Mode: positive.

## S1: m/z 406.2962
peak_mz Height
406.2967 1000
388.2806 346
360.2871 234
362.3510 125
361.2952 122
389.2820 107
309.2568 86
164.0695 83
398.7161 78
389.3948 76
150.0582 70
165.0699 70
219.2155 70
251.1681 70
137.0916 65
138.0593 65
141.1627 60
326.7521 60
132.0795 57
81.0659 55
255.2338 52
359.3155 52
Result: Tentative composition C24H40NO4+. Observed at 475 s.

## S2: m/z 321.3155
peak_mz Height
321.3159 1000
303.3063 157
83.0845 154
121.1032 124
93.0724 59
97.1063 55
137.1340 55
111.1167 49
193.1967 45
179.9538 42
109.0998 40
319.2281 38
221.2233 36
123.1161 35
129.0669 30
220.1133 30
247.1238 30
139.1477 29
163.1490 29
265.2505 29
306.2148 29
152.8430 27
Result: Ion formula C22H41O+; adduct and structure open. Observed at 505 s.

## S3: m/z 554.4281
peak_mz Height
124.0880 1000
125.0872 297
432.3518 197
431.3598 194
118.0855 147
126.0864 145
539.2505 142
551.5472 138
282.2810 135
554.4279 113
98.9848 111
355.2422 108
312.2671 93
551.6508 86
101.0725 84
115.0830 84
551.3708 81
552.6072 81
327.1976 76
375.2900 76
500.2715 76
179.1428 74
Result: Low-mass fragments fit 118.0855 C5H12NO2+. Observed at 555 s.

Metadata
Sample origin: Homo sapiens
Acquired on: maXis impact HD
Method: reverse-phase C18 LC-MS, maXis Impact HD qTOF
Extract: 90% ethanol-water
Material: stool (fecal swab)
Study: American Gut Phase 1 - Metabolomics
Keywords: human, stool, fecal, metabolome
